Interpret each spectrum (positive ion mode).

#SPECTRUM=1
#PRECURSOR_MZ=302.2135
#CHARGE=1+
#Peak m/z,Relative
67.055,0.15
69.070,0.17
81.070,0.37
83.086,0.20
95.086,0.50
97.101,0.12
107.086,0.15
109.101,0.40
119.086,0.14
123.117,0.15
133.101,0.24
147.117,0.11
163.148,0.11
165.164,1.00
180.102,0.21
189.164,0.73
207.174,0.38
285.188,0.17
Tentative composition C16H32NO2S+. It comes off at 308 s.
Peaks:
  m/z 67.055 C5H7+
  m/z 69.070 C5H9+
  m/z 81.070 C6H9+
  m/z 83.086 C6H11+
  m/z 95.086 C7H11+
  m/z 97.101 C7H13+
  m/z 107.086 C8H11+
  m/z 109.101 C8H13+
  m/z 119.086 C9H11+
  m/z 123.117 C9H15+
  m/z 133.101 C10H13+
  m/z 147.117 C11H15+
  m/z 163.148 C12H19+
  m/z 165.164 C12H21+
  m/z 189.164 C14H21+
  m/z 207.174 C14H23O+ (loss of C2H9NOS)
  m/z 285.188 C16H29O2S+ (loss of NH3)

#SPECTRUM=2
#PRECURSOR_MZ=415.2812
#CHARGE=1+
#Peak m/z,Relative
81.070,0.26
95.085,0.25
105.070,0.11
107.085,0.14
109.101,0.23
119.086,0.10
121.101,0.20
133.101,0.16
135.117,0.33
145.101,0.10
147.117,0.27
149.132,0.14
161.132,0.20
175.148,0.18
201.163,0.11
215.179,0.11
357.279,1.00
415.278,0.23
[M+Na]+ of C24H40O4; probably ChenoDeoxyCholic acid, CC(CCC(=O)O)C1CCC2C3C(O)CC4CC(O)CCC4(C)C3CCC12C or a near isomer. Class: Steroids and steroid derivatives. It comes off at 322 s.
Ranked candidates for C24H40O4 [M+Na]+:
  Deoxycholic acid, CC(CCC(=O)O)C1CCC2C3CCC4CC(O)CCC4(C)C3CC(O)C12C (0.30)
  CC(CCC(=O)O)C1CCC2C3CCC4CC(O)CCC4(C)C3C(O)CC12C (0.07)
  ChenoDeoxyCholic acid, CC(CCC(=O)O)C1CCC2C3C(O)CC4CC(O)CCC4(C)C3CCC12C (0.07)
  other (0.56)
Peaks:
  m/z 81.070 C6H9+
  m/z 95.085 C7H11+
  m/z 105.070 C8H9+
  m/z 107.085 C8H11+
  m/z 109.101 C8H13+
  m/z 119.086 C9H11+
  m/z 121.101 C9H13+
  m/z 133.101 C10H13+
  m/z 135.117 C10H15+
  m/z 145.101 C11H13+
  m/z 147.117 C11H15+
  m/z 149.132 C11H17+
  m/z 161.132 C12H17+
  m/z 175.148 C13H19+
  m/z 201.163 C15H21+
  m/z 215.179 C16H23+
  m/z 357.279 C24H37O2+ (loss of H3NaO2)
  m/z 415.278 C24H40NaO4+ precursor

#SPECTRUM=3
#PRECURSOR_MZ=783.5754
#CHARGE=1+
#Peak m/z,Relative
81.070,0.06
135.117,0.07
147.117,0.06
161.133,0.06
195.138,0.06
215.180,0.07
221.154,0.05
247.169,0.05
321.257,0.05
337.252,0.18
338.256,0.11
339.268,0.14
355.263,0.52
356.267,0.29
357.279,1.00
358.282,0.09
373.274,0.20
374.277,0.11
Tentatively CC(CCC(=O)O)C1CCC2C3C(O)CC4CC(OC(=O)CCC(C)C5CCC6C7C(O)CC8CC(O)CCC8(C)C7CC(O)C56C)CCC4(C)C3CCC12C or a related isomer (C48H78O8, [M+H]+). It comes off at 346 s.
Ranked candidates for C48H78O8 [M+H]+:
  CC(CCC(=O)O)C1CCC2C3C(O)CC4CC(OC(=O)CCC(C)C5CCC6C7C(O)CC8CC(O)CCC8(C)C7CC(O)C56C)CCC4(C)C3CCC12C (0.38)
  CC(CCC(=O)OC1CCC2(C)C(C1)CC(O)C1C2CC(O)C2(C)C(C(C)CCC(=O)O)CCC12)C1CCC2C3CCC4CC(O)CCC4(C)C3CC(O)C12C (0.10)
  CC(CCC(=O)OC1CCC2(C)C(C1)CC(O)C1C2CC(O)C2(C)C(C(C)CCC(=O)O)CCC12)C1CCC2C3C(O)CC4CC(O)CCC4(C)C3CCC12C (0.07)
  other (0.45)
Peaks:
  m/z 81.070 C6H9+
  m/z 135.117 C10H15+
  m/z 147.117 C11H15+
  m/z 161.133 C12H17+
  m/z 195.138 C12H19O2+
  m/z 215.180 C16H23+
  m/z 221.154 C14H21O2+
  m/z 247.169 C16H23O2+
  m/z 321.257 C24H33+
  m/z 337.252 C24H33O+
  m/z 339.268 C24H35O+
  m/z 355.263 C24H35O2+
  m/z 357.279 C24H37O2+
  m/z 373.274 C24H37O3+

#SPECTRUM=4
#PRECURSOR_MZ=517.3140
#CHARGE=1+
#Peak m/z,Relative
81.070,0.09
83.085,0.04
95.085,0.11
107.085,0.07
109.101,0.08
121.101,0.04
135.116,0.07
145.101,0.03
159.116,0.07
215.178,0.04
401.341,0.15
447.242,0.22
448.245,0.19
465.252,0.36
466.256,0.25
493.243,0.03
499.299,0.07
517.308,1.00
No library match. Formula: undetermined. Small ions: 145.101 C11H13+, 135.116 C10H15+, 121.101 C9H13+, 109.101 C8H13+, 107.085 C8H11+, 95.085 C7H11+, 83.085 C6H11+, 81.070 C6H9+. It comes off at 311 s.

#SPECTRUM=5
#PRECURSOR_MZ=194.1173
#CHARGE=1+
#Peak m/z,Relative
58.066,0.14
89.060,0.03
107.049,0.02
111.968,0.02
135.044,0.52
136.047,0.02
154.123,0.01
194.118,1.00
Tentatively (4-carboxyphenyl)methyl-trimethylazanium, C[N+](C)(C)Cc1ccc(C(=O)O)cc1 (C11H16NO2, [M]+). It comes off at 354 s.
Ranked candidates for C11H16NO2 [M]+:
  (4-carboxyphenyl)methyl-trimethylazanium, C[N+](C)(C)Cc1ccc(C(=O)O)cc1 (0.57)
  (3-carboxyphenyl)methyl-trimethylazanium, C[N+](C)(C)Cc1cccc(C(=O)O)c1 (0.06)
  other (0.37)
Peaks:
  m/z 58.066 C3H8N+
  m/z 107.049 C7H7O+ (loss of C4H9NO)
  m/z 135.044 C8H7O2+ (loss of C3H9N)
  m/z 194.118 C11H16NO2+ precursor

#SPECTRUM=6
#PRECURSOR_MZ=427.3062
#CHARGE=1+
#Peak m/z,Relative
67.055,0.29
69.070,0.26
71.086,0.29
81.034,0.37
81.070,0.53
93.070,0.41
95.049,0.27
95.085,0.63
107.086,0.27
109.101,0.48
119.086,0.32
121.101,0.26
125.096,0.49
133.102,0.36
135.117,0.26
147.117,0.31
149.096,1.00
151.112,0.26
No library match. Ranked ion formulas (unconfirmed): C24H43O6+, score 0.86; C25H39N4O2+, score 0.12. Top candidate: [M+H]+ of C24H42O6. Under C24H43O6+: main product ions: 151.112 C10H15O+, 149.096 C10H13O+, 147.117 C11H15+, 135.117 C10H15+, 133.102 C10H13+, 125.096 C8H13O+, 121.101 C9H13+, 119.086 C9H11+, 109.101 C8H13+, 107.086 C8H11+, 95.085 C7H11+, 95.049 C6H7O+, 93.070 C7H9+, 81.070 C6H9+, 81.034 C5H5O+, 71.086 C5H11+, 69.070 C5H9+, 67.055 C5H7+. It comes off at 363 s.

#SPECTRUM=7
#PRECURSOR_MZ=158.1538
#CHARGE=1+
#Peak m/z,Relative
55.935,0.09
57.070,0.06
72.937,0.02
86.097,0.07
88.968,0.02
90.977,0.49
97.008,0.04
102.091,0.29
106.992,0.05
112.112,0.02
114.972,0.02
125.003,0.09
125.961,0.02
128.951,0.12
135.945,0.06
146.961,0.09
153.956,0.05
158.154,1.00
Ion C9H20NO+, likely [M+H]+ of C9H19NO; structure open. It comes off at 360 s.

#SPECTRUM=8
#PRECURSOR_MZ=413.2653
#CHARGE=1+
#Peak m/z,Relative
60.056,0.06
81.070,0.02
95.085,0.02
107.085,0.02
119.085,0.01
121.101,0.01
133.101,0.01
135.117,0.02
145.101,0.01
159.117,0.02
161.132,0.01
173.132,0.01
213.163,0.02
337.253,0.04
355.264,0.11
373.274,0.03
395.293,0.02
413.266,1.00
Ion C24H38NaO4+, likely [M+Na]+ of C24H38O4; structure open. Class: Steroids and steroid derivatives. It comes off at 347 s.
Ranked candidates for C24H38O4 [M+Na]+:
  Apocholic acid, CC(CCC(=O)O)C1CCC2=C3CCC4CC(O)CCC4(C)C3CC(O)C21C (0.21)
  3a,7k-chenodeoxy-cholic-acid, CC(CCC(=O)O)C1CCC2C3C(=O)CC4CC(O)CCC4(C)C3CCC12C (0.19)
  6beta-Hydroxy-3-oxo-5beta-cholan-24-oic Acid, CC(CCC(=O)O)C1CCC2C3CC(O)C4CC(=O)CCC4(C)C3CCC12C (0.06)
  3beta-Hydroxy-11-oxo-5beta-cholan-24-oic Acid, CC(CCC(=O)O)C1CCC2C3CCC4CC(O)CCC4(C)C3C(=O)CC12C (0.06)
  other (0.48)
Peaks:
  m/z 81.070 C6H9+
  m/z 95.085 C7H11+
  m/z 107.085 C8H11+
  m/z 119.085 C9H11+
  m/z 121.101 C9H13+
  m/z 133.101 C10H13+
  m/z 135.117 C10H15+
  m/z 145.101 C11H13+
  m/z 159.117 C12H15+
  m/z 161.132 C12H17+
  m/z 173.132 C13H17+
  m/z 213.163 C16H21+
  m/z 337.253 C24H33O+ (loss of H5NaO3)
  m/z 355.264 C24H35O2+ (loss of H3NaO2)
  m/z 373.274 C24H37O3+ (loss of HNaO)
  m/z 413.266 C24H38NaO4+ precursor

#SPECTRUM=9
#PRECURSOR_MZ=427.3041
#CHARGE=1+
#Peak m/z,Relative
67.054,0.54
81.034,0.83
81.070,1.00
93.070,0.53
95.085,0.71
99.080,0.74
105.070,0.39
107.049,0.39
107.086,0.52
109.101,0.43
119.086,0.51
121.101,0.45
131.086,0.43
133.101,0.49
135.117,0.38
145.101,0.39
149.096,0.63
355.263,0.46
Ion C24H43O6+, likely [M+H]+ of C24H42O6; structure open. It comes off at 332 s.
Peaks:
  m/z 67.054 C5H7+
  m/z 81.034 C5H5O+
  m/z 81.070 C6H9+
  m/z 93.070 C7H9+
  m/z 95.085 C7H11+
  m/z 99.080 C6H11O+
  m/z 105.070 C8H9+
  m/z 107.049 C7H7O+
  m/z 107.086 C8H11+
  m/z 109.101 C8H13+
  m/z 119.086 C9H11+
  m/z 121.101 C9H13+
  m/z 131.086 C10H11+
  m/z 133.101 C10H13+
  m/z 135.117 C10H15+
  m/z 145.101 C11H13+
  m/z 149.096 C10H13O+
  m/z 355.263 C24H35O2+ (loss of H8O4)

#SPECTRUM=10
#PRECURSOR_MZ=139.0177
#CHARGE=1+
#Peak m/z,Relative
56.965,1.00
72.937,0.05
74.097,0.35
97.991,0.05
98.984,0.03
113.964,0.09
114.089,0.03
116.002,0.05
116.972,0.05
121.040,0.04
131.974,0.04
Likely inorganic or metal-containing ion. It comes off at 372 s.

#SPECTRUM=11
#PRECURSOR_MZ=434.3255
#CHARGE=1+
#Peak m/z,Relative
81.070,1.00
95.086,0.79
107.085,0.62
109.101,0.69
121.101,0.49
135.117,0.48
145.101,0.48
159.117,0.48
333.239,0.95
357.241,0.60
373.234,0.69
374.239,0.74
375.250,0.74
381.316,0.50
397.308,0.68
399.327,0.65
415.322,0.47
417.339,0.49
Ion C26H44NO4+, likely [M+NH4]+ of C26H40O4; structure open. It comes off at 328 s.
Peaks:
  m/z 81.070 C6H9+
  m/z 95.086 C7H11+
  m/z 107.085 C8H11+
  m/z 109.101 C8H13+
  m/z 121.101 C9H13+
  m/z 135.117 C10H15+
  m/z 145.101 C11H13+
  m/z 159.117 C12H15+
  m/z 357.241 C23H33O3+ (loss of C3H11NO)

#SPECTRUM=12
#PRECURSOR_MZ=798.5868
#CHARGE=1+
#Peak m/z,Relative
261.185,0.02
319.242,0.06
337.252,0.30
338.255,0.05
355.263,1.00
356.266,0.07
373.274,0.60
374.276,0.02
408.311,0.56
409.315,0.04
Tentatively 7alpha-hydroxy-3-oxo-5beta-cholan-24-oate, CC(CCC(=O)O)C1CCC2C3C(O)CC4CC(=O)CCC4(C)C3CCC12C or a related isomer (C24H38O4, [2M+NH4]+). Class: Steroids and steroid derivatives. This ion alone may not settle the call. It comes off at 347 s.
Peaks:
  m/z 319.242 C24H31+
  m/z 337.252 C24H33O+
  m/z 355.263 C24H35O2+
  m/z 373.274 C24H37O3+
  m/z 408.311 C24H42NO4+

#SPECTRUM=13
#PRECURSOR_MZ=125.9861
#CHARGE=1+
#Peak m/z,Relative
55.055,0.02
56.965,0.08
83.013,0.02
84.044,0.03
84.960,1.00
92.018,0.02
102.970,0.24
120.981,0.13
Reads as calcium adduct ion (CaC3H4NO2+). It comes off at 339 s.

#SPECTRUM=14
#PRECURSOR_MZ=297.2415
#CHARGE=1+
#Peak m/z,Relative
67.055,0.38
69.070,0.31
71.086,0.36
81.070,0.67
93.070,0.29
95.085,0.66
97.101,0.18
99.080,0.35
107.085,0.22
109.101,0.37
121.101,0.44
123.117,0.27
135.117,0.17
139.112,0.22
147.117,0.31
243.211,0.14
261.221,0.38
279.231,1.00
A weak lead: FA 18:1;O2, C18H34O4, [M+H-H2O]+. It comes off at 337 s.
Peaks:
  m/z 67.055 C5H7+
  m/z 69.070 C5H9+
  m/z 71.086 C5H11+
  m/z 81.070 C6H9+
  m/z 93.070 C7H9+
  m/z 95.085 C7H11+
  m/z 97.101 C7H13+
  m/z 99.080 C6H11O+
  m/z 107.085 C8H11+
  m/z 109.101 C8H13+
  m/z 121.101 C9H13+
  m/z 123.117 C9H15+
  m/z 135.117 C10H15+
  m/z 139.112 C9H15O+
  m/z 147.117 C11H15+
  m/z 243.211 C18H27+ (loss of 3 H2O)
  m/z 261.221 C18H29O+ (loss of 2 H2O)
  m/z 279.231 C18H31O2+ (loss of H2O)

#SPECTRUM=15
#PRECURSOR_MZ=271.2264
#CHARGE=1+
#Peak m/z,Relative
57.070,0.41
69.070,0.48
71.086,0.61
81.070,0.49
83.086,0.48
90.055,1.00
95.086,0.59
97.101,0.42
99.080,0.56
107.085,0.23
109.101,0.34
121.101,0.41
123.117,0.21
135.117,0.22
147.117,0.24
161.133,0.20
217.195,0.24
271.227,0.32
The ion is C16H31O3+. It comes off at 379 s.
Peaks:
  m/z 57.070 C4H9+
  m/z 69.070 C5H9+
  m/z 71.086 C5H11+
  m/z 81.070 C6H9+
  m/z 83.086 C6H11+
  m/z 95.086 C7H11+
  m/z 97.101 C7H13+
  m/z 99.080 C6H11O+
  m/z 107.085 C8H11+
  m/z 109.101 C8H13+
  m/z 121.101 C9H13+
  m/z 123.117 C9H15+
  m/z 135.117 C10H15+
  m/z 147.117 C11H15+
  m/z 217.195 C16H25+ (loss of 3 H2O)
  m/z 271.227 C16H31O3+ precursor

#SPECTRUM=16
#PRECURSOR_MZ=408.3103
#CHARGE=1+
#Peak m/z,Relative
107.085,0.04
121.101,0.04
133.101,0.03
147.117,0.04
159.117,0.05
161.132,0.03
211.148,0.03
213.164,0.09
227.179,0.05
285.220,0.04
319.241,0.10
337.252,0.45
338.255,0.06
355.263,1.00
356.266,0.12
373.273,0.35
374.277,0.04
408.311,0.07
Tentatively 7alpha-hydroxy-3-oxo-5beta-cholan-24-oate, CC(CCC(=O)O)C1CCC2C3C(O)CC4CC(=O)CCC4(C)C3CCC12C or a related isomer (C24H38O4, [M+NH4]+). Class: Steroids and steroid derivatives. It comes off at 344 s.
Ranked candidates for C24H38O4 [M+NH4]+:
  Apocholic acid, CC(CCC(=O)O)C1CCC2=C3CCC4CC(O)CCC4(C)C3CC(O)C21C (0.30)
  7alpha-hydroxy-3-oxo-5beta-cholan-24-oate, CC(CCC(=O)O)C1CCC2C3C(O)CC4CC(=O)CCC4(C)C3CCC12C (0.12)
  other (0.58)
Peaks:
  m/z 107.085 C8H11+
  m/z 121.101 C9H13+
  m/z 147.117 C11H15+
  m/z 159.117 C12H15+
  m/z 213.164 C16H21+
  m/z 319.241 C24H31+ (loss of H11NO4)
  m/z 337.252 C24H33O+ (loss of H9NO3)
  m/z 355.263 C24H35O2+ (loss of 2 H2O + NH3)
  m/z 373.273 C24H37O3+ (loss of H2O + NH3)
  m/z 408.311 C24H42NO4+ precursor

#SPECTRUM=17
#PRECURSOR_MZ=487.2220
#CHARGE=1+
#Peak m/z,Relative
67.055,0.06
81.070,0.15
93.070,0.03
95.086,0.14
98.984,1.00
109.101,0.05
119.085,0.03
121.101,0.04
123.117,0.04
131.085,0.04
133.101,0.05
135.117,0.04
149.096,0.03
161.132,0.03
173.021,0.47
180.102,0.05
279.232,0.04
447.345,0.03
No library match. Formula: undetermined. Small ions: 109.101 C8H13+, 95.086 C7H11+, 81.070 C6H9+, 67.055 C5H7+. It comes off at 308 s.

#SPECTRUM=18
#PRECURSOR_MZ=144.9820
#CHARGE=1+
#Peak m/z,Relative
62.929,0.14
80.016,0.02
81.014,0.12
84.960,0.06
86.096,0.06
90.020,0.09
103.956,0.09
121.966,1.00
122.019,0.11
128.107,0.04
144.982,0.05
Likely inorganic or metal-containing ion. A better scan would help confirm this. It comes off at 373 s.

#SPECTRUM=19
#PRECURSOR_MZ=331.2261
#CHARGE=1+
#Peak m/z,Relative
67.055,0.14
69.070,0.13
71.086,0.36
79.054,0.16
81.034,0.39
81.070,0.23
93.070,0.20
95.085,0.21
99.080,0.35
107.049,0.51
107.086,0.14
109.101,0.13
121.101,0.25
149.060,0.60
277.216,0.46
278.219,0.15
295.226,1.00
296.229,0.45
The ion is C21H31O3+. It comes off at 355 s.
Peaks:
  m/z 67.055 C5H7+
  m/z 69.070 C5H9+
  m/z 71.086 C5H11+
  m/z 79.054 C6H7+
  m/z 81.034 C5H5O+
  m/z 81.070 C6H9+
  m/z 93.070 C7H9+
  m/z 95.085 C7H11+
  m/z 99.080 C6H11O+
  m/z 107.049 C7H7O+
  m/z 107.086 C8H11+
  m/z 109.101 C8H13+
  m/z 121.101 C9H13+
  m/z 149.060 C9H9O2+
  m/z 277.216 C18H29O2+ (loss of C3H2O)

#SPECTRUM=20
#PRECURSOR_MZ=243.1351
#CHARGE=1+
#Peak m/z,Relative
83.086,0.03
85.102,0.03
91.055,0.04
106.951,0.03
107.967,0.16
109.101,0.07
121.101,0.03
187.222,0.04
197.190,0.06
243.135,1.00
The ion is C14H20NaO2+. This ion alone may not settle the call. It comes off at 363 s.

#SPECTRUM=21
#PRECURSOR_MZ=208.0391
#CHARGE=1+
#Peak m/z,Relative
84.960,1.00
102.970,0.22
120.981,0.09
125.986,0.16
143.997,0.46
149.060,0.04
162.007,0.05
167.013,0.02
Reads as calcium adduct ion (CaC7H10N3O2+). It comes off at 365 s.

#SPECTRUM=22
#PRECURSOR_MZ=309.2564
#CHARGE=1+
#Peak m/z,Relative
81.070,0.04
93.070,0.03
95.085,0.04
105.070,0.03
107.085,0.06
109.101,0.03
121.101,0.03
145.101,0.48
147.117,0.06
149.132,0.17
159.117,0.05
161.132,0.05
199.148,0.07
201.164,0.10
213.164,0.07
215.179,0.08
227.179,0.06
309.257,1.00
Tentative composition C23H33+. This ion alone may not settle the call. It comes off at 325 s.
Peaks:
  m/z 81.070 C6H9+
  m/z 93.070 C7H9+
  m/z 95.085 C7H11+
  m/z 105.070 C8H9+
  m/z 107.085 C8H11+
  m/z 109.101 C8H13+
  m/z 121.101 C9H13+
  m/z 145.101 C11H13+
  m/z 147.117 C11H15+
  m/z 149.132 C11H17+
  m/z 159.117 C12H15+
  m/z 161.132 C12H17+
  m/z 199.148 C15H19+
  m/z 201.164 C15H21+
  m/z 213.164 C16H21+ (loss of C7H12)
  m/z 215.179 C16H23+ (loss of C7H10)
  m/z 227.179 C17H23+ (loss of C6H10)
  m/z 309.257 C23H33+ precursor

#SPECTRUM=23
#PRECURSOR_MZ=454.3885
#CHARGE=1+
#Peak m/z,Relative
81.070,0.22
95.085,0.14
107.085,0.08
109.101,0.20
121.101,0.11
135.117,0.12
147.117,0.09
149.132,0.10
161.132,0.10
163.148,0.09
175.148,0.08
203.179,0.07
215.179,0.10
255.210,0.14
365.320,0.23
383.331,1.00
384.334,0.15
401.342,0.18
[M+NH4]+ of C27H48O4; probably 5beta-cholestane-3alpha,7alpha,12alpha,26-tetrol, CC(CO)CCCC(C)C1CCC2C3C(O)CC4CC(O)CCC4(C)C3CC(O)C12C or a near isomer. Class: Steroids and steroid derivatives. It comes off at 352 s.
Ranked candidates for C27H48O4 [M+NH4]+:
  Cholestane-3,7,12,25-tetrol, CC(CCCC(C)(C)O)C1CCC2C3C(O)CC4CC(O)CCC4(C)C3CC(O)C12C (0.11)
  5beta-cholestane-3alpha,7alpha,12alpha,26-tetrol, CC(CO)CCCC(C)C1CCC2C3C(O)CC4CC(O)CCC4(C)C3CC(O)C12C (0.08)
  5beta-cholestane-3alpha,7alpha,12alpha,24-tetrol, CC(C)C(O)CCC(C)C1CCC2C3C(O)CC4CC(O)CCC4(C)C3CC(O)C12C (0.05)
  5beta-Cholestane-3alpha,7alpha,12alpha,23-tetrol, CC(C)CC(O)CC(C)C1CCC2C3C(O)CC4CC(O)CCC4(C)C3CC(O)C12C (0.03)
  other (0.73)
Peaks:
  m/z 81.070 C6H9+
  m/z 95.085 C7H11+
  m/z 107.085 C8H11+
  m/z 109.101 C8H13+
  m/z 121.101 C9H13+
  m/z 135.117 C10H15+
  m/z 147.117 C11H15+
  m/z 149.132 C11H17+
  m/z 161.132 C12H17+
  m/z 163.148 C12H19+
  m/z 175.148 C13H19+
  m/z 203.179 C15H23+
  m/z 215.179 C16H23+
  m/z 365.320 C27H41+ (loss of H11NO4)
  m/z 383.331 C27H43O+ (loss of H9NO3)
  m/z 401.342 C27H45O2+ (loss of 2 H2O + NH3)

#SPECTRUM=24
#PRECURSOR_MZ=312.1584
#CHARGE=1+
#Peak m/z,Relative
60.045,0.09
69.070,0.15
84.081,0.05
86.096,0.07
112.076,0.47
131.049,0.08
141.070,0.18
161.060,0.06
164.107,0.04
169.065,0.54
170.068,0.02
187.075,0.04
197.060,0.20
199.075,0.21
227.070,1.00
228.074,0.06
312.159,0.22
Likely Piperettine, O=C(C=CC=CC=Cc1ccc2c(c1)OCO2)N1CCCCC1 (C19H21NO3, [M+H]+). Class: Benzodioxoles. It comes off at 348 s.
Ranked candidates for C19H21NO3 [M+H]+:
  Piperettine, O=C(C=CC=CC=Cc1ccc2c(c1)OCO2)N1CCCCC1 (0.72)
  other (0.28)
Peaks:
  m/z 60.045 C2H6NO+
  m/z 69.070 C5H9+
  m/z 84.081 C5H10N+ tetrahydropyridinium (piperidine type)
  m/z 86.096 C5H12N+ from *N1CCCCC1
  m/z 112.076 C6H10NO+ from *C(=O)N1CCCCC1
  m/z 131.049 C9H7O+
  m/z 141.070 C11H9+
  m/z 161.060 C10H9O2+
  m/z 164.107 C10H14NO+ from *C=CC=CC(=O)N1CCCCC1
  m/z 169.065 C12H9O+
  m/z 197.060 C13H9O2+
  m/z 199.075 C13H11O2+ from *C=CC=CC=Cc1ccc2c(c1)OCO2
  m/z 227.070 C14H11O3+ from *C(=O)C=CC=CC=Cc1ccc2c(c1)OCO2
  m/z 312.159 C19H22NO3+ precursor

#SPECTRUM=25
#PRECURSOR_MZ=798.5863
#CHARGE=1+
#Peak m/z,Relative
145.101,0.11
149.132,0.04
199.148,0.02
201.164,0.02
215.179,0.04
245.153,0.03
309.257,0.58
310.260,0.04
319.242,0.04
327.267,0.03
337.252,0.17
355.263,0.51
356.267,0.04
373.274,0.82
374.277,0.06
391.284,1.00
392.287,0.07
Tentatively 12-Ketolithocholic acid, CC(CCC(=O)O)C1CCC2C3CCC4CC(O)CCC4(C)C3CC(=O)C12C (C24H38O4, [2M+NH4]+). Class: Steroids and steroid derivatives. This ion alone may not settle the call. It comes off at 325 s.
Peaks:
  m/z 145.101 C11H13+
  m/z 149.132 C11H17+
  m/z 215.179 C16H23+
  m/z 309.257 C23H33+
  m/z 319.242 C24H31+
  m/z 337.252 C24H33O+
  m/z 355.263 C24H35O2+
  m/z 373.274 C24H37O3+
  m/z 391.284 C24H39O4+

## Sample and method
Organism or sample type: Homo sapiens
Instrument: Q Exactive
Material: stool
Method: C18 RP UHPLC positive, Q Exactive
Treatment: stored dry (no buffer)
Study: Neurogerm Core buffer-stored samples.
